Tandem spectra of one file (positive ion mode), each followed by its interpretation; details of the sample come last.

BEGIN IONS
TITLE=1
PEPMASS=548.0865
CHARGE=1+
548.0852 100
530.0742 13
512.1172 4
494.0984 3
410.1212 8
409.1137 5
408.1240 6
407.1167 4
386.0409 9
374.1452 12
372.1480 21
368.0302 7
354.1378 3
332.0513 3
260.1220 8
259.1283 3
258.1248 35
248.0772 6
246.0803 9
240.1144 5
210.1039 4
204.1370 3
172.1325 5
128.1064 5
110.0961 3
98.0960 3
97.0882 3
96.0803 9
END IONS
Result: Losses from the precursor: H2O to 530.0742. Small ions: 172.1325 C9H18NO2+, 128.1064 C7H14NO+, 110.0961 C7H12N+, 98.0960 C6H12N+, 96.0803 C6H10N+. RT = 7.5 min

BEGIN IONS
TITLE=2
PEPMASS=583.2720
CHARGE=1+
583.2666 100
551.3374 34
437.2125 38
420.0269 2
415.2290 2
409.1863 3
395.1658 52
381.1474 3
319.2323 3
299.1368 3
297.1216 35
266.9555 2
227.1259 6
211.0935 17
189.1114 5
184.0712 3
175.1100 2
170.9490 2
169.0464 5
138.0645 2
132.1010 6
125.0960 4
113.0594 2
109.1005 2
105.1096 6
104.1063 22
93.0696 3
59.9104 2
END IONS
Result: Tentative composition C27H44NaO12+. Estimated probability 0.51. RT = 7.7 min.
Peak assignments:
- 583.2666 precursor
- 437.2125 C21H34NaO8+
- 415.2290 C19H36NaO8+
- 395.1658 C18H28NaO8+
- 227.1259 C12H19O4+
- 211.0935 C9H16NaO4+
- 189.1114 C9H17O4+
- 169.0464 C6H10NaO4+
- 125.0960 C8H13O+
- 93.0696 C7H9+

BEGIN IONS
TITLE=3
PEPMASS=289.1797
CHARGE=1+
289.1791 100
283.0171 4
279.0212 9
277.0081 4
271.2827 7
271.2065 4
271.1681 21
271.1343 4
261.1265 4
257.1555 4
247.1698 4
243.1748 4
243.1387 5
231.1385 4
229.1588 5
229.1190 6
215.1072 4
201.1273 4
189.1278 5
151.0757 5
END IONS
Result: The ion is C18H25O3+. RT = 7.9 min

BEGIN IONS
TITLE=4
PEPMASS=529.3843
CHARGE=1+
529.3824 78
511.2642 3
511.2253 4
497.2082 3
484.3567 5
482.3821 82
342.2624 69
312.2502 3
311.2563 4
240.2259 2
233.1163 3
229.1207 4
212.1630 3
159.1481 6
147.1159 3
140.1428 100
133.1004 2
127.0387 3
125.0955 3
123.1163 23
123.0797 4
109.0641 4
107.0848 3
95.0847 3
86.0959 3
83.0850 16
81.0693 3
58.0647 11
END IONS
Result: Tentative composition C28H53N2O7+. Estimated probability 0.58. RT = 7.4 min.
Peak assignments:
- 529.3824 precursor
- 342.2624 C19H36NO4+
- 159.1481 C8H19N2O+
- 140.1428 C9H18N+
- 123.1163 C9H15+
- 109.0641 C7H9O+
- 83.0850 C6H11+
- 58.0647 C3H8N+

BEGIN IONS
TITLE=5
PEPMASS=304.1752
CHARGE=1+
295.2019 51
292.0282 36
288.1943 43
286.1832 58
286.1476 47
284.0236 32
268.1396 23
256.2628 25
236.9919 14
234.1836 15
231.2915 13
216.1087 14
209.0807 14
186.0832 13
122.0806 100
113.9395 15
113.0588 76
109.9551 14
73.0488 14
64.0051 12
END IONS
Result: The ion is C14H26NO6+. This scan alone may not settle the call. RT = 7.6 min

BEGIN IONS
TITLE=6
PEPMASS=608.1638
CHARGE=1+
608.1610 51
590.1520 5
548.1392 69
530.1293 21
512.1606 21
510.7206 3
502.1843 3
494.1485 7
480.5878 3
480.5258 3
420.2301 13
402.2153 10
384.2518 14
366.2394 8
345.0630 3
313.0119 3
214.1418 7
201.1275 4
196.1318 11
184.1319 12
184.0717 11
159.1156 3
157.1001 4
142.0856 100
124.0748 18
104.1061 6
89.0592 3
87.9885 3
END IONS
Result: Losses from the precursor: C2H4O2 to 548.1392. Small ions: 142.0856 C7H12NO2+, 124.0748 C7H10NO+, 104.1061 C5H14NO+. RT = 7.9 min

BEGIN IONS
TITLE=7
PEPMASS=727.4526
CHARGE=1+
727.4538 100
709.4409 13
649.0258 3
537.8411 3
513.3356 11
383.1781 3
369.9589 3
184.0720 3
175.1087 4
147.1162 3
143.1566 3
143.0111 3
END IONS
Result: Tentative composition C41H63N2O9+. This scan alone may not settle the call. RT = 7.8 min

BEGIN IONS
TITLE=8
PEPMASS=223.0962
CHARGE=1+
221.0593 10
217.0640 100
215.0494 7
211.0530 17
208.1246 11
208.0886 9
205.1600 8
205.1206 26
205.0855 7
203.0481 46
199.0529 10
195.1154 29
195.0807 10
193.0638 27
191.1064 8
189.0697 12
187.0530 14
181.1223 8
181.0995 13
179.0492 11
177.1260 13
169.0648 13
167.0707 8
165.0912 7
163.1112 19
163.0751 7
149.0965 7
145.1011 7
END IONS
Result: The ion is C12H15O4+. This scan alone may not settle the call. RT = 7.8 min

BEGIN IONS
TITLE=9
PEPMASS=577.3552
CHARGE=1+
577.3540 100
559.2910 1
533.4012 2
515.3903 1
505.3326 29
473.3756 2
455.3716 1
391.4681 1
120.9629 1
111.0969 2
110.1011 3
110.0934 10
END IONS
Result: C27H54NaO11+; most likely C27H54O11 as [M+Na]+. No structure assigned. Likely class: Organooxygen compounds. This ion alone may not settle the call. Estimated probability 0.89. RT = 7.8 min.
Peak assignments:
- 577.3540 precursor
- 505.3326 C24H50NaO9+ (C3H4O2 lost)

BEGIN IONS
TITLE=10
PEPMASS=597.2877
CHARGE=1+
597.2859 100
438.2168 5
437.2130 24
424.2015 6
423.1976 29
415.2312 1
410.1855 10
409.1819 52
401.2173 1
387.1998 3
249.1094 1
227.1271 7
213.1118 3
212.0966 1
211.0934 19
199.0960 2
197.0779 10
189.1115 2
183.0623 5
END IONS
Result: Tentative composition C28H46NaO12+. RT = 7.9 min.
Peak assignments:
- 597.2859 precursor
- 437.2130 C21H34NaO8+
- 423.1976 C20H32NaO8+
- 409.1819 C19H30NaO8+
- 387.1998 C19H31O8+
- 227.1271 C12H19O4+
- 213.1118 C11H17O4+
- 211.0934 C9H16NaO4+
- 197.0779 C8H14NaO4+
- 183.0623 C7H12NaO4+

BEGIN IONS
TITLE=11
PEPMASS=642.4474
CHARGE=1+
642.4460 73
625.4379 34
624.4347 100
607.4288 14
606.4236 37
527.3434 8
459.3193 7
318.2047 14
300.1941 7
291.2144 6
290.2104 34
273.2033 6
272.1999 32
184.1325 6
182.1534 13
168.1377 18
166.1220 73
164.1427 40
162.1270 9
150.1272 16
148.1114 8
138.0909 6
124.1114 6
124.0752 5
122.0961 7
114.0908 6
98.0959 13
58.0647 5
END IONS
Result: C37H60N3O6+; most likely C37H59N3O6 as [M+H]+. No structure assigned. Estimated probability 0.70. RT = 7.6 min.
Peak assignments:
- 642.4460 precursor
- 624.4347 C37H58N3O5+ (H2O lost)
- 606.4236 C37H56N3O4+ (2 H2O lost)
- 459.3193 C27H43N2O4+
- 318.2047 C19H28NO3+
- 300.1941 C19H26NO2+
- 290.2104 C18H28NO2+
- 272.1999 C18H26NO+
- 184.1325 C10H18NO2+
- 182.1534 C11H20NO+
- 168.1377 C10H18NO+
- 166.1220 C10H16NO+
- 164.1427 C11H18N+
- 162.1270 C11H16N+
- 150.1272 C10H16N+
- 148.1114 C10H14N+
- 138.0909 C8H12NO+
- 124.1114 C8H14N+
- 124.0752 C7H10NO+
- 122.0961 C8H12N+
- 114.0908 C6H12NO+
- 98.0959 C6H12N+
- 58.0647 C3H8N+

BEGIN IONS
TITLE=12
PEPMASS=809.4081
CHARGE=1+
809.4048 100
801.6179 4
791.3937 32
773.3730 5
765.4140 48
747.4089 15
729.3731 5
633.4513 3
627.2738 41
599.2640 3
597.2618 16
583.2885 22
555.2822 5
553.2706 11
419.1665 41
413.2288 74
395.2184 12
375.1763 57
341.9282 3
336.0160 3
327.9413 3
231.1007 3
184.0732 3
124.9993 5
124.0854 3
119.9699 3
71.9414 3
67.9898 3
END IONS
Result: Tentative composition C43H62NaO13+. Estimated probability 0.51. RT = 8.0 min.
Peak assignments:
- 809.4048 precursor
- 791.3937 C43H60NaO12+ (H2O lost)
- 765.4140 C42H62NaO11+ (CO2 lost)
- 627.2738 C32H44NaO11+
- 583.2885 C33H43O9+
- 419.1665 C20H28NaO8+
- 413.2288 C23H34NaO5+
- 395.2184 C23H32NaO4+
- 375.1763 C19H28NaO6+
- 231.1007 C14H15O3+

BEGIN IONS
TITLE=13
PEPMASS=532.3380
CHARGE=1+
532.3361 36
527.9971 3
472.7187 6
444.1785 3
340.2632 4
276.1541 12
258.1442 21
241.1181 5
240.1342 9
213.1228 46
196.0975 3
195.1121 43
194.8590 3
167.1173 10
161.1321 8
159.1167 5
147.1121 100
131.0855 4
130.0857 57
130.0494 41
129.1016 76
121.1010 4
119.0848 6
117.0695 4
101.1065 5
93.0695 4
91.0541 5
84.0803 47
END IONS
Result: Tentative composition C29H46N3O6+. Estimated probability 0.65. RT = 7.5 min.
Peak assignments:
- 532.3361 precursor
- 276.1541 C11H22N3O5+
- 258.1442 C11H20N3O4+
- 241.1181 C11H17N2O4+
- 213.1228 C10H17N2O3+
- 195.1121 C10H15N2O2+
- 167.1173 C9H15N2O+
- 161.1321 C12H17+
- 159.1167 C12H15+
- 147.1121 C6H15N2O2+
- 130.0857 C6H12NO2+
- 130.0494 C5H8NO3+
- 129.1016 C6H13N2O+
- 119.0848 C9H11+
- 101.1065 C5H13N2+
- 93.0695 C7H9+
- 91.0541 C7H7+
- 84.0803 C5H10N+

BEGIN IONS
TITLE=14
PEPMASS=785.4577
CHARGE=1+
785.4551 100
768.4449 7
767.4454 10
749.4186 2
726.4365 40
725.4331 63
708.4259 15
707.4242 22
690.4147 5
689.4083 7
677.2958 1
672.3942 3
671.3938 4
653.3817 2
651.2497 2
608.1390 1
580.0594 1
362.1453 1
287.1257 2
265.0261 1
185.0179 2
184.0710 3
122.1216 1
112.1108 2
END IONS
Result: Losses from the precursor: H2O to 767.4454, C2H4O2 to 725.4331. RT = 7.7 min

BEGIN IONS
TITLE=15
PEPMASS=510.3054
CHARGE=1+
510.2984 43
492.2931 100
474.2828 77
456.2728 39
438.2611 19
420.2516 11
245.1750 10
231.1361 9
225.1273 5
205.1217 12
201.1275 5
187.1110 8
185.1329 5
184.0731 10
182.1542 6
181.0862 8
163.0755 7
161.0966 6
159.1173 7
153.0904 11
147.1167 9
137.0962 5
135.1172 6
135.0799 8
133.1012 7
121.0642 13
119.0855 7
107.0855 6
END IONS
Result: C27H44NO8+; most likely C27H43NO8 as [M+H]+. No structure assigned. Estimated probability 0.75. RT = 7.7 min.
Peak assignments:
- 510.2984 precursor
- 492.2931 C27H42NO7+ (H2O lost)
- 474.2828 C27H40NO6+ (2 H2O lost)
- 456.2728 C27H38NO5+ (3 H2O lost)
- 438.2611 C27H36NO4+ (H8O4 lost)
- 420.2516 C27H34NO3+ (H10O5 lost)
- 231.1361 C15H19O2+
- 225.1273 C16H17O+
- 205.1217 C13H17O2+
- 187.1110 C13H15O+
- 184.0731 C9H12O4+•
- 163.0755 C10H11O2+
- 153.0904 C9H13O2+
- 147.1167 C11H15+
- 137.0962 C9H13O+
- 135.0799 C9H11O+
- 133.1012 C10H13+
- 121.0642 C8H9O+
- 119.0855 C9H11+
- 107.0855 C8H11+
Possible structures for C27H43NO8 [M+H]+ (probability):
- Veracevine, CC1CCC2N(C1)CC1C3(O)CC45OC6(O)C(O)CCC4(C)C6CCC5C3(O)CC(O)C1(O)C2(C)O (0.21)
- CC1CCC2N(C1)CC1C(C(O)C(O)C3(O)C1CC14OC5(O)C(O)CCC1(C)C5CC(O)C34)C2(C)O (0.09)
- CC1CCC2N(C1)CC1C(C(O)C(O)C3(O)C1CCC14OC5(O)C(O)CCC1C5CC(O)C43)C2(C)O (0.03)
- none of these (0.67)

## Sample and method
Source given for the study: environmental samples
Instrument: LTQ Orbitrap Elite
Sample: extract: PPL solid-phase extraction; method: LC-MS/MS positive mode, LTQ Orbitrap Elite; latitude and longitude as deposited: 32.87 N, 117.26 W; material: seawater or river water; setting: pier ocean water
Data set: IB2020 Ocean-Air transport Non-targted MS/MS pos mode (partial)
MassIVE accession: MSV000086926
